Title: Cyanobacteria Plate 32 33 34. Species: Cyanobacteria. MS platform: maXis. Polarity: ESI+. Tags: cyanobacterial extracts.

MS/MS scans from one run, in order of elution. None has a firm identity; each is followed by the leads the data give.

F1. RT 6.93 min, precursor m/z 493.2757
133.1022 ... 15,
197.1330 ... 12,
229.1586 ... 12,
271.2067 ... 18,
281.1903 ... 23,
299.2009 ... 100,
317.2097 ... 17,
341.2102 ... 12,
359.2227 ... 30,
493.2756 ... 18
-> Best ion formula, uncertain: C25H42NaO8+. A better scan would help confirm this.

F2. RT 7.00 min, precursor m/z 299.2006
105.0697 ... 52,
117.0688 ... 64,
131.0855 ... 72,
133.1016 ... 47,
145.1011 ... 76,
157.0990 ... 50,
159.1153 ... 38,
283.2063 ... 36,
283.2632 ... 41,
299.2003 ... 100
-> Ion formula C20H27O2+; adduct and structure open.

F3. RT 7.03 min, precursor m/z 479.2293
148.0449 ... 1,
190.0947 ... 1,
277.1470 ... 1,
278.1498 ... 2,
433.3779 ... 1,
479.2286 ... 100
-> Best ion formula, uncertain: C26H31N4O5+. Confidence 0.51.

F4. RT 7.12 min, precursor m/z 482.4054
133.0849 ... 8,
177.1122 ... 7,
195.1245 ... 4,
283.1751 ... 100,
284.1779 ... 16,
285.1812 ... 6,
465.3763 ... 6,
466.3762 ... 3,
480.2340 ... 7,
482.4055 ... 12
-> C25H56NO7+; most likely C25H52O7 as [M+NH4]+. No structure assigned. Confidence 0.84.
Chance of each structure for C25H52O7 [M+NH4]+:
  CCCCCCCCCCCCCOCCOCCOCCOCCOCCOCCO: 0.24
  CCCCCCCCCCCC(C)OCCOCCOCCOCCOCCOCCO (in silico): 0.08
  none of these: 0.68

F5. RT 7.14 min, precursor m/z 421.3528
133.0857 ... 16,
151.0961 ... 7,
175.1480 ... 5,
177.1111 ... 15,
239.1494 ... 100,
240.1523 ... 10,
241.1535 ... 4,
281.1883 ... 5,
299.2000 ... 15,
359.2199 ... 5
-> Fragment formulas: 239.1494 C10H23O6+, 175.1480 C13H19+, 151.0961 C6H15O4+. C23H49O6+; most likely C23H48O6 as [M+H]+. No structure assigned. Likely class: Organooxygen compounds. Confidence 0.85.
Chance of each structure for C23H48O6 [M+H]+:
  CCCCCCCCCCCC(C)OCCOCCOCCOCCOCCO (in silico): 0.08
  2-[2-[2-[2-(2-tridecoxyethoxy)ethoxy]ethoxy]ethoxy]ethanol, CCCCCCCCCCCCCOCCOCCOCCOCCOCCO: 0.07
  CCCCCCCCCC(CCC)OCCOCCOCCOCCOCCO: 0.04
  none of these: 0.81

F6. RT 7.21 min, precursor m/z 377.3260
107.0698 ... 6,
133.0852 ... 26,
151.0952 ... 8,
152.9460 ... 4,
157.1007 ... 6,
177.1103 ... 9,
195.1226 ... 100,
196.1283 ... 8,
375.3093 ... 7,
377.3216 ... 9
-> [M+H]+ of C21H44O5; a weak lead is 2-[2-[2-(2-tridecoxyethoxy)ethoxy]ethoxy]ethanol, CCCCCCCCCCCCCOCCOCCOCCOCCO or something close to it. Likely class: Organooxygen compounds. Confidence 0.56.
Chance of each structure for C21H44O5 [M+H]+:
  2-[2-[2-(2-tridecoxyethoxy)ethoxy]ethoxy]ethanol, CCCCCCCCCCCCCOCCOCCOCCOCCO: 0.56
  none of these: 0.44

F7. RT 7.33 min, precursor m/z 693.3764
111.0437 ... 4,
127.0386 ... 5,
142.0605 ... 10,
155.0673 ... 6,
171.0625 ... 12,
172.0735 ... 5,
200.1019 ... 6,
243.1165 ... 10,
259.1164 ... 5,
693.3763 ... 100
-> By mass alone: 142.0605 C5H8N3O2+. No formula scored well. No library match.

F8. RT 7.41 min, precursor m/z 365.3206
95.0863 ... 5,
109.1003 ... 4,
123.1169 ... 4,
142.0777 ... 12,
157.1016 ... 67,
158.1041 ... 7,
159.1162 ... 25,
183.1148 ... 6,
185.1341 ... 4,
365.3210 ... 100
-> Best ion formula, uncertain: C27H41+. Confidence 0.82.

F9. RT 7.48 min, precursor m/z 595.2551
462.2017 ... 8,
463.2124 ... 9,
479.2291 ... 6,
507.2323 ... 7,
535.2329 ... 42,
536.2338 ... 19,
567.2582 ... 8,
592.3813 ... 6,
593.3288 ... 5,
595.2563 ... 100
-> Precursor loses CO to 567.2582, C2H4O2 to 535.2329, C5H8O4 to 463.2124. Best ion formula, uncertain: C34H35N4O6+. A better scan would help confirm this. Confidence 0.78.
Chance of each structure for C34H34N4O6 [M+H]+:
  C=CC1=C(C)C(=O)N2CCc3c([nH]c(C=c4[nH]c5c(c4CCC(=O)O)CCC4=C(CC)C(=O)N=C4C=5)c3CCC(=O)O)C=C12: 0.07
  C=C(O)c1c(C)c2[nH]c1=CC1=C(C)C(=C(C)O)C(=N1)C=C1N=C(C=C3N=C(C=2)C(C)=C3CCC(=O)O)C(CCC(=O)O)=C1C: 0.05
  none of these: 0.88

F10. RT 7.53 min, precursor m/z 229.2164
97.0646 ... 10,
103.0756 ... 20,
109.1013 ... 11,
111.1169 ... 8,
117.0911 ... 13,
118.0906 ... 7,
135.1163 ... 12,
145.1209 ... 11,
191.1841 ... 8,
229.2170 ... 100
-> Fragment formulas: 117.0911 C6H13O2+, 109.1013 C8H13+, 103.0756 C5H11O2+, 97.0646 C6H9O+. C14H29O2+; most likely C14H28O2 as [M+H]+. No structure assigned.

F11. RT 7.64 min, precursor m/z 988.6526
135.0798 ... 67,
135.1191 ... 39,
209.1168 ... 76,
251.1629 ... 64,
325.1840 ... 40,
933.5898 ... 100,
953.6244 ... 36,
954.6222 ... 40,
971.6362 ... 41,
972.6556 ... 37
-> No formula scored well. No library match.

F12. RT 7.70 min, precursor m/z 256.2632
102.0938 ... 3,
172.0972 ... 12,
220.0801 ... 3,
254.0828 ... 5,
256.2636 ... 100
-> Best ion formula, uncertain: C16H34NO+.

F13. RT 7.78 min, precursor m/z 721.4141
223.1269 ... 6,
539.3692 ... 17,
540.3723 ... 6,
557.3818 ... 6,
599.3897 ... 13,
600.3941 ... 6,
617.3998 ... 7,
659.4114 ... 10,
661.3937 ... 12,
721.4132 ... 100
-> Precursor loses C2H4O2 to 661.3937. C37H62NaO12+; most likely C37H62O12 as [M+Na]+. No structure assigned. Confidence 0.76.

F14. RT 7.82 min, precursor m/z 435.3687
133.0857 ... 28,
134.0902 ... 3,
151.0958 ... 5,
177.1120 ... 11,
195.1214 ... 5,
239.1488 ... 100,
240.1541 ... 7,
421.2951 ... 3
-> [M+H]+ of C24H50O6; a weak lead is CCCCCCCCCCCCCCOCCOCCOCCOCCOCCO or something close to it. Likely class: Organooxygen compounds. Confidence 0.52.
Chance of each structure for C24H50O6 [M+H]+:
  CCCCCCCCCCCCCCOCCOCCOCCOCCOCCO: 0.52
  none of these: 0.48

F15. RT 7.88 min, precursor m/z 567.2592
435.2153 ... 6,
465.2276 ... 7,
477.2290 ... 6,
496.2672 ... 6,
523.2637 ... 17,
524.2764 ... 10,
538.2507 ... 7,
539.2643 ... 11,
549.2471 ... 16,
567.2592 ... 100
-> Precursor loses H2O to 549.2471, CO to 539.2643, C5H8O4 to 435.2153. C33H35N4O5+; most likely C33H34N4O5 as [M+H]+. No structure assigned. Likely class: Tetrapyrroles and derivatives. Confidence 0.93.

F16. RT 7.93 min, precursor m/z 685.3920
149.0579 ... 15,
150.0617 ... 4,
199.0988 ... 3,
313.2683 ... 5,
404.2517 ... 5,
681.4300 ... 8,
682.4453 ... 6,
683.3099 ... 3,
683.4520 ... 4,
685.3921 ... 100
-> Ion formula C37H58NaO10+; adduct and structure open. Another ion of the same compound would help confirm this.

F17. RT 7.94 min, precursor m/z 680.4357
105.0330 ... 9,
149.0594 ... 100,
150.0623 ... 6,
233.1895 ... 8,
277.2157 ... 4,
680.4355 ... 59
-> Tentatively CCCCCCCCc1ccc(OCCOCCOCCOCCOCCOCCOCCOCCOC(=O)c2ccccc2)cc1 (C37H58O10, [M+NH4]+). Confidence 0.67.
Chance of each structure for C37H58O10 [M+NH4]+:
  CCCCCCCCc1ccc(OCCOCCOCCOCCOCCOCCOCCOCCOC(=O)c2ccccc2)cc1: 0.67
  none of these: 0.33

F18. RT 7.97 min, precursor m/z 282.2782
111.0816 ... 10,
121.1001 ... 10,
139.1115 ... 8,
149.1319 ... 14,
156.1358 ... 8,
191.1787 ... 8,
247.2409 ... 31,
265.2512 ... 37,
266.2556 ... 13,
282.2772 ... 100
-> Precursor loses NH3 to 265.2512, H2O + NH3 to 247.2409. Likely the lipid FA 18:1 amide (C18H35NO, [M+H]+). Confidence 0.75.

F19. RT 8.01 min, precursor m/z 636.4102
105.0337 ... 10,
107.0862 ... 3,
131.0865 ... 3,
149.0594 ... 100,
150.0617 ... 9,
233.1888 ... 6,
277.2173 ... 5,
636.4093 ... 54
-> Peaks explained: 277.2173 C18H29O2+, 233.1888 C16H25O+, 149.0594 C9H9O2+, 105.0337 C7H5O+. C35H58NO9+; most likely C35H54O9 as [M+NH4]+. No structure assigned. Likely class: Benzene and substituted derivatives. Confidence 0.88.
Chance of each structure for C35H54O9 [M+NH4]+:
  CC(C)(C)CC(C)(C)c1ccc(OCCOCCOCCOCCOCCOCCOCCOC(=O)c2ccccc2)cc1 (in silico): 0.17
  CCCCCCCCc1ccc(OCCOCCOCCOCCOCCOCCOCCOC(=O)c2ccccc2)cc1: 0.04
  none of these: 0.79

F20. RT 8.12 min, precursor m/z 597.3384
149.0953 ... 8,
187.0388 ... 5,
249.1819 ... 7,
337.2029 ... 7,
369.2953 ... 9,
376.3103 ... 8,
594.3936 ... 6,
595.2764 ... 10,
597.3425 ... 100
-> C33H50NaO8+; most likely C33H50O8 as [M+Na]+. No structure assigned. Another ion of the same compound would help confirm this. Confidence 0.83.

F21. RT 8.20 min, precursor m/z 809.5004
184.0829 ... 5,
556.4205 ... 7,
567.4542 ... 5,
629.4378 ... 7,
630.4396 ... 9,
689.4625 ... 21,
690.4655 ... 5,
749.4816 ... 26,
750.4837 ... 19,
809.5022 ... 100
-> Precursor loses C2H4O2 to 749.4816, C6H12O6 to 629.4378. No formula scored well. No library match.

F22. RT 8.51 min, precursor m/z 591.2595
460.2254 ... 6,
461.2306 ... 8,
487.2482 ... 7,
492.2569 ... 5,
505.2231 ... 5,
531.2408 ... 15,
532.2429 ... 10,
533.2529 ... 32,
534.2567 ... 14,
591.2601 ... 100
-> Best ion formula, uncertain: C32H40NaO9+. A better scan would help confirm this. Confidence 0.67.

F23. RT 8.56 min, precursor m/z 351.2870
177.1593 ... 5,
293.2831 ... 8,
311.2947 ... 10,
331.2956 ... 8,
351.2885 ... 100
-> Best ion formula, uncertain: C20H40NaO3+. Confidence 0.51.

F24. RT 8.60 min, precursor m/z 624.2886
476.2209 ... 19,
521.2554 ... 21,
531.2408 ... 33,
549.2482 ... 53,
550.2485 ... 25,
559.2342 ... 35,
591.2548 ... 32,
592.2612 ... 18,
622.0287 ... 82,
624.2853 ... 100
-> Precursor loses CH4O to 592.2612. No formula scored well. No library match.

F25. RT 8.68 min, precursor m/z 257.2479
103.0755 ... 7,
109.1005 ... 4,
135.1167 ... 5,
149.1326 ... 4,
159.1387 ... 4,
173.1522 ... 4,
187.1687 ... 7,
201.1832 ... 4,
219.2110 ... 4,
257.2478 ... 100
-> Assigned ions: 187.1687 C11H23O2+, 159.1387 C9H19O2+, 135.1167 C10H15+, 109.1005 C8H13+, 103.0755 C5H11O2+. Best ion formula, uncertain: C16H33O2+.

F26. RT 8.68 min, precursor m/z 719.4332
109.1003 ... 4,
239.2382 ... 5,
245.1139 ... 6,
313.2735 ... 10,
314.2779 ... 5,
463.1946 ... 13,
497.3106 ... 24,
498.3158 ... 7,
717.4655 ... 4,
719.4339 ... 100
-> No formula scored well. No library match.

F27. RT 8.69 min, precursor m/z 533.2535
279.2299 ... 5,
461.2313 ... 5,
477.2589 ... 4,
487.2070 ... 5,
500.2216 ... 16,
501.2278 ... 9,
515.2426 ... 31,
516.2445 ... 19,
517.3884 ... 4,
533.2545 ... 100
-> Precursor loses H2O to 515.2426, CH4O to 501.2278. Best ion formula, uncertain: C33H33N4O3+. A better scan would help confirm this. Confidence 0.69.

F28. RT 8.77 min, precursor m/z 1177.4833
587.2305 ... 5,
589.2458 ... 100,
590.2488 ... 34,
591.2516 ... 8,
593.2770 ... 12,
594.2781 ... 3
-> Best ion formula, uncertain: C70H65N8O10+. Another ion of the same compound would help confirm this. Some main peaks are unassigned, so the spectrum may be mixed.

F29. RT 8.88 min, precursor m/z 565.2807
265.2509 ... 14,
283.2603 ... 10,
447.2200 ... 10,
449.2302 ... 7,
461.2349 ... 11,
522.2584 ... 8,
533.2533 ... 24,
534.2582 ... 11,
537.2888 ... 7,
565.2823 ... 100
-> Precursor loses CH4O to 533.2533. C34H37N4O4+; most likely C34H36N4O4 as [M+H]+. No structure assigned. Likely class: Tetrapyrroles and derivatives. A better scan would help confirm this. Confidence 0.84.
Chance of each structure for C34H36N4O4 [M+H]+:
  C=Cc1c2[nH]c(c1C)C=C1NC(=C3c4[nH]c(c(C)c4C(=O)C3C(=O)OC)C=c3[nH]c(c(C=O)c3CC)=C2)C(CC)C1C: 0.10
  C=Cc1c2[nH]c(c1C)C=C1NC(=C3c4[nH]c(c(C)c4C(=O)C3C(=O)OC)C=c3[nH]c(c(C)c3C)=C2)C(CCC=O)C1C: 0.04
  Aristophyll B, C=CC1=C(C)c2cc3[nH]c(cc4nc(cc5[nH]c(cc1n2)c(C)c5CC)C(C)=C4C(=O)OC)c(CCC(=O)OC)c3C: 0.04
  none of these: 0.82

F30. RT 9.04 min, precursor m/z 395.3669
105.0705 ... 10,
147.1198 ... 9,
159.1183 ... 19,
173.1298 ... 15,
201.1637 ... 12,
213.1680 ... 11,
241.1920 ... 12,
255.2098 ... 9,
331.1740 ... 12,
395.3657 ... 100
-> Assigned ions: 255.2098 C19H27+, 201.1637 C15H21+, 105.0705 C8H9+. Best ion formula, uncertain: C29H47+. Possibly formed in the source.

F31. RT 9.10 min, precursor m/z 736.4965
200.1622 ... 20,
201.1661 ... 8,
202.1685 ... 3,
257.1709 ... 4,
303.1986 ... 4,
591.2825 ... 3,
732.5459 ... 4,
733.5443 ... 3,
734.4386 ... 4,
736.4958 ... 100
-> Best ion formula, uncertain: C41H71NO8P+. A better scan would help confirm this.

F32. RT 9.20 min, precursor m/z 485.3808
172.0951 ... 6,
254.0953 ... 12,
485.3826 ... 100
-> Ion formula C26H54NaO6+; adduct and structure open. Another ion of the same compound would help confirm this.

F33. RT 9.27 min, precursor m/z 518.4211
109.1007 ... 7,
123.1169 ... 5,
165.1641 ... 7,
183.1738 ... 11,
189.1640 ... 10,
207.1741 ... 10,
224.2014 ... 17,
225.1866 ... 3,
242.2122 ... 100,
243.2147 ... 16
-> Best ion formula, uncertain: C32H56NO4+. Confidence 0.65.

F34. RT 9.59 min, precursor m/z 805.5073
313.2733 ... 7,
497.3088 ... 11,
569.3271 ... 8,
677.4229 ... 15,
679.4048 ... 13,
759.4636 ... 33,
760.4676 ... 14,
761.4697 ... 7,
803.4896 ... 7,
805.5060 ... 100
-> Precursor loses C2H6O to 759.4636. C43H74NaO12+; most likely C43H74O12 as [M+Na]+. No structure assigned. A better scan would help confirm this. Confidence 0.73.
